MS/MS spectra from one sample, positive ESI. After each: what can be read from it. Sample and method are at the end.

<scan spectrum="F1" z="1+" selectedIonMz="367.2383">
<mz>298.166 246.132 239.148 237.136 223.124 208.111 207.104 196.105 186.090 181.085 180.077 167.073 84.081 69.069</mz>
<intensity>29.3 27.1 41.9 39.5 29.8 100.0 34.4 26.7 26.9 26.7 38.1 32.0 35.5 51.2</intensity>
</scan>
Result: [M+H]+ of C23H30N2O2; a weak lead is Fumigaclavine C, C=CC(C)(C)c1[nH]c2cccc3c2c1CC1C3C(OC(C)=O)C(C)CN1C or something close to it. Eluted at 160 s.
Peak assignments: 69.069: C5H9+; 84.081: C5H10N+; 186.090: C12H12NO+; 208.111: C15H14N+; 223.124: C15H15N2+; 237.136: C16H17N2+
Possible structures for C23H30N2O2 [M+H]+ (probability): Fumigaclavine C, C=CC(C)(C)c1[nH]c2cccc3c2c1CC1C3C(OC(C)=O)C(C)CN1C (43%); other (57%)

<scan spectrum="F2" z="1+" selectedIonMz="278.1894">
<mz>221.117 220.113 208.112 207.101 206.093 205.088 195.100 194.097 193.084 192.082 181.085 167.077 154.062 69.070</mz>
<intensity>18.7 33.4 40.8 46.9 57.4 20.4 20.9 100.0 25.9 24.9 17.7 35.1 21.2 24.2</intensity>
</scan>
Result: Ion formula probably C20H24N+. Eluted at 171 s.
Peak assignments: 69.070: C5H9+; 192.082: C14H10N+ (loss of C6H14); 194.097: C14H12N+ (loss of C6H12); 208.112: C15H14N+ (loss of C5H10); 220.113: C16H14N+ (loss of C4H10)

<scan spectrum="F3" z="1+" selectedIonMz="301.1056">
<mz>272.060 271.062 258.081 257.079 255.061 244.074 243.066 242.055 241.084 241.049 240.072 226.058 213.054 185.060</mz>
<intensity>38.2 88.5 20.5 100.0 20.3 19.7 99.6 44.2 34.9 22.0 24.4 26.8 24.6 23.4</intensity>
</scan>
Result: Ion C17H17O5+, likely [M+H]+ of C17H16O5; structure open. Eluted at 175 s.
Peak assignments: 185.060: C12H9O2+; 213.054: C13H9O3+ (loss of C4H8O2); 241.049: C14H9O4+ (loss of C3H8O); 241.084: C15H13O3+ (loss of C2H4O2); 243.066: C14H11O4+ (loss of C3H6O); 255.061: C15H11O4+ (loss of C2H6O); 257.079: C15H13O4+ (loss of C2H4O); 271.062: C15H11O5+ (loss of C2H6)

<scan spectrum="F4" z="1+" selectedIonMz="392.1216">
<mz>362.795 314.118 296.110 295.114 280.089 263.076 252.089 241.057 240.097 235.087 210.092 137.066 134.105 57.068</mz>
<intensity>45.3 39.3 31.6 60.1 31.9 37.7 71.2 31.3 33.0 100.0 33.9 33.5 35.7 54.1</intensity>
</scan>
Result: By mass alone: 57.068 C4H9+. Candidate ion formulas, none certain: C16H21F3N3O3S+, score 0.21. Eluted at 203 s.

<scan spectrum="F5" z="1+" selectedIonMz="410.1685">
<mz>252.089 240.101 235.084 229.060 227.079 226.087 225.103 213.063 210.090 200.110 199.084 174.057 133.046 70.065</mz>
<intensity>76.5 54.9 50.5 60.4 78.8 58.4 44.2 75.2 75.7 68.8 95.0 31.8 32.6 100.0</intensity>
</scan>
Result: By mass alone: 70.065 C4H8N+. Often a marker: 70.065 (proline immonium); isomers are possible. Eluted at 203 s.

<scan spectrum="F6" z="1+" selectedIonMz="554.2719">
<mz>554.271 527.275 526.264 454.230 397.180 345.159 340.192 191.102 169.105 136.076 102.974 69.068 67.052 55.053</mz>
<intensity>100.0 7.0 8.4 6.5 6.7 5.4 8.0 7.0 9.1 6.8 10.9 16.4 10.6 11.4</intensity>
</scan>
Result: By mass alone: 55.053 C4H7+. Eluted at 203 s.

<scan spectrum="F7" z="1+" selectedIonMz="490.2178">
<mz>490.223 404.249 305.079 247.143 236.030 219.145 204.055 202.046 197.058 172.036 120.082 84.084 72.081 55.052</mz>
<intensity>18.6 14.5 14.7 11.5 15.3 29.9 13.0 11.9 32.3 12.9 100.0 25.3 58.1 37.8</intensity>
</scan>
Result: By mass alone: 72.081 C4H10N+, 55.052 C4H7+. Eluted at 210 s.

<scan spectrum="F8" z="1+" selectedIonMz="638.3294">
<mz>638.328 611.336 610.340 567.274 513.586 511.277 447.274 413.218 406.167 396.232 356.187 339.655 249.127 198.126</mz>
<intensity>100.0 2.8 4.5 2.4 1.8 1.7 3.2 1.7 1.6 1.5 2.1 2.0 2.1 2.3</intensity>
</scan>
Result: Losses from the precursor: CO to 610.340. Eluted at 211 s.

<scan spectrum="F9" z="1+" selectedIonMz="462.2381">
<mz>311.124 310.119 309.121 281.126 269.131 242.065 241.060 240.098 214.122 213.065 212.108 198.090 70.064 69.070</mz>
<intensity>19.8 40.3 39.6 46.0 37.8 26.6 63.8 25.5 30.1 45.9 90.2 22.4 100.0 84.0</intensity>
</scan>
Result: By mass alone: 70.064 C4H8N+, 69.070 C5H9+. Often a marker: 70.064 (proline immonium); isomers are possible. Candidate ion formulas, none certain: C27H32N3O4+, score 0.09. Eluted at 214 s.

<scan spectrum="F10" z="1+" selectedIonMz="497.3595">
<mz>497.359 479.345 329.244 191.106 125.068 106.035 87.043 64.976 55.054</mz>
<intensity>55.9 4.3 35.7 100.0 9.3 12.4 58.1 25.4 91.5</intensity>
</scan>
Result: Candidate ion formulas, none certain: C32H49O4+, score 0.81; C27H49N2O6+, score 0.17. Under C32H49O4+: assigned ions: 479.345 C32H47O3+, 329.244 C22H33O2+, 191.106 C12H15O2+, 87.043 C4H7O2+, 55.054 C4H7+. Eluted at 217 s.

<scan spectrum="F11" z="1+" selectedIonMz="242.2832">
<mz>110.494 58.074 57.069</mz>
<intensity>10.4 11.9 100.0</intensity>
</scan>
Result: The ion is C16H36N+. Likely class: Organonitrogen compounds. Eluted at 222 s.
Peak assignments: 57.069: C4H9+

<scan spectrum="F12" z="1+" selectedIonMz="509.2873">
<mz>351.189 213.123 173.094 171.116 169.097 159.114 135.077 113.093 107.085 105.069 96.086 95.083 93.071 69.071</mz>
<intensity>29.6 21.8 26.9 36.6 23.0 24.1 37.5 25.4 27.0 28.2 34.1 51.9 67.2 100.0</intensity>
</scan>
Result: By mass alone: 93.071 C7H9+, 69.071 C5H9+. Eluted at 223 s.

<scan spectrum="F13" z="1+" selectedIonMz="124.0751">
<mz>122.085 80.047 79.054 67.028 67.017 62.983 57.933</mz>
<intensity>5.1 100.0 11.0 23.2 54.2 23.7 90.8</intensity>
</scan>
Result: Ion C7H10NO+, likely [M+H]+ of C7H9NO; structure open. Eluted at 231 s.
Peak assignments: 67.017: C4H3O+ (loss of C3H7N); 79.054: C6H7+ (loss of CH3NO); 80.047: C5H6N+ (loss of C2H4O)
Possible structures for C7H9NO [M+H]+ (probability): 4-amino-2-methylphenol, Cc1cc(N)ccc1O (4%); 1-pyridin-3-ylethanol, CC(O)c1cccnc1 (4%); OC1CCc2cccn21 (in silico) (3%); other (89%)

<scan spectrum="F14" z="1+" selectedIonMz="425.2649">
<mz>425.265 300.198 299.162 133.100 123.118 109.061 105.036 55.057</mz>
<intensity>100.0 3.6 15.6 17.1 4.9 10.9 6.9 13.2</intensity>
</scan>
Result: Ion formula probably C25H38NaO4+. This ion alone may not settle the call. Eluted at 245 s.
Peak assignments: 109.061: C5H10NaO+; 425.265: C25H38NaO4+ (precursor)

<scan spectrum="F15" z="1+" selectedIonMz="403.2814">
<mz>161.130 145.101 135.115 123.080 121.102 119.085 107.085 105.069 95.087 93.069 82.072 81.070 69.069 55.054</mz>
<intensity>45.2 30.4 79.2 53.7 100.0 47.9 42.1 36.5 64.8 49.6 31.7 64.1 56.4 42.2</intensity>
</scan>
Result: Ion formula probably C25H39O4+. Eluted at 246 s.
Peak assignments: 55.054: C4H7+; 69.069: C5H9+; 81.070: C6H9+; 93.069: C7H9+; 95.087: C7H11+; 105.069: C8H9+; 107.085: C8H11+; 119.085: C9H11+; 121.102: C9H13+; 123.080: C8H11O+; 135.115: C10H15+; 145.101: C11H13+; 161.130: C12H17+

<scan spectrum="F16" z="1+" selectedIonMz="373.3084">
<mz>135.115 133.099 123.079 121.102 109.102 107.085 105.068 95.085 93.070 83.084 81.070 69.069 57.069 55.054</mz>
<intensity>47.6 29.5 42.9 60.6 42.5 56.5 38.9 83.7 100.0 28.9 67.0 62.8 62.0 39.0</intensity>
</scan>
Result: Ion formula probably C25H41O2+. Eluted at 290 s.
Peak assignments: 55.054: C4H7+; 57.069: C4H9+; 69.069: C5H9+; 81.070: C6H9+; 83.084: C6H11+; 93.070: C7H9+; 95.085: C7H11+; 105.068: C8H9+; 107.085: C8H11+; 109.102: C8H13+; 121.102: C9H13+; 123.079: C8H11O+; 133.099: C10H13+; 135.115: C10H15+

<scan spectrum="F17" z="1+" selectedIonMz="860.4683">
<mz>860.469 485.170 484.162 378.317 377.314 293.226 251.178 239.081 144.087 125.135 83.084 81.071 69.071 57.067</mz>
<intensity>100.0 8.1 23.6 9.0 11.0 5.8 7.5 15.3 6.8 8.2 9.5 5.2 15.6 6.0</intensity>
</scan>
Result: By mass alone: 83.084 C6H11+, 81.071 C6H9+, 69.071 C5H9+. Eluted at 320 s.

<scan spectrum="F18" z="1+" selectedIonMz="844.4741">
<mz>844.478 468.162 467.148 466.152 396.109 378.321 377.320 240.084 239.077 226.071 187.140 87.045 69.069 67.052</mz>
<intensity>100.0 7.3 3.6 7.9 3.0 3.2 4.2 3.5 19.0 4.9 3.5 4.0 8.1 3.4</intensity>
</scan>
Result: By mass alone: 87.045 C4H7O2+, 69.069 C5H9+. Eluted at 331 s.

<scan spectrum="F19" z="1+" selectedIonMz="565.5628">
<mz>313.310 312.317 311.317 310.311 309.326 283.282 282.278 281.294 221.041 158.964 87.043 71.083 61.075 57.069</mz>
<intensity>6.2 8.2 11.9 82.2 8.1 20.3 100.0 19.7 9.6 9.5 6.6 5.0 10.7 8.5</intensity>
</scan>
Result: [M+H]+ of C36H72N2O2; probably N-[2-(hexadecanoylamino)ethyl]octadecanamide, CCCCCCCCCCCCCCCCCC(=O)NCCNC(=O)CCCCCCCCCCCCCCC or a near isomer. Eluted at 366 s.
Peak assignments: 57.069: C4H9+; 61.075: C2H9N2+; 71.083: C5H11+; 87.043: C4H7O2+; 281.294: C18H37N2+; 282.278: C18H36NO+; 309.326: C20H41N2+; 310.311: C20H40NO+; 313.310: C20H41O2+
Possible structures for C36H72N2O2 [M+H]+ (probability): N-[2-(hexadecanoylamino)ethyl]octadecanamide, CCCCCCCCCCCCCCCCCC(=O)NCCNC(=O)CCCCCCCCCCCCCCC (70%); other (30%)

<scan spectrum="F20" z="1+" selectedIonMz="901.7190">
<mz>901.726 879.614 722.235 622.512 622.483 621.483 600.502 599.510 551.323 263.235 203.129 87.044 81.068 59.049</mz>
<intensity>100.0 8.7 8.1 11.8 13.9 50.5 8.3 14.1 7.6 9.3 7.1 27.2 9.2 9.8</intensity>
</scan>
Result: Ion formula probably C59H97O6+. Eluted at 457 s.
Peak assignments: 59.049: C3H7O+; 87.044: C4H7O2+; 203.129: C10H19O4+; 263.235: C18H31O+; 599.510: C43H67O+; 621.483: C41H65O4+; 901.726: C59H97O6+ (precursor)

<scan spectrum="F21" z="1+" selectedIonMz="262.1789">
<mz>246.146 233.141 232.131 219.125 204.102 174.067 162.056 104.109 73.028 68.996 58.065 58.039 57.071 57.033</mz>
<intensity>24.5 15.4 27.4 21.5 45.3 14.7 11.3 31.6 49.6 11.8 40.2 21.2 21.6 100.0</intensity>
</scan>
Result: Ion C16H24NO2+, likely [M+H]+ of C16H23NO2; structure open. Eluted at 475 s.
Peak assignments: 57.033: C3H5O+; 57.071: C4H9+; 58.065: C3H8N+; 68.996: C3HO2+; 73.028: C3H5O2+; 104.109: C5H14NO+; 162.056: C9H8NO2+; 204.102: C12H14NO2+ (loss of C4H10); 232.131: C14H18NO2+ (loss of C2H6); 246.146: C15H20NO2+ (loss of CH4)

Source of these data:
Organisms in the study include: Scopulariopsis sp, Beauveria sp.
Mass spectrometer: 6545 Quadrupole Time-of-Flight
Study design: Extracts of many fungi co-isolated from a mullet fish gut were compared by GNPS molecular networking to find producers of scopularide lipodepsipeptides. The runs are extracts of different fungal isolates, with no replicated comparison groups.
Extract: ethyl acetate
Strain: CMB-F036
Material: fungal culture extract
Data set: FISH LIBRARY Lipodepsipeptides
MassIVE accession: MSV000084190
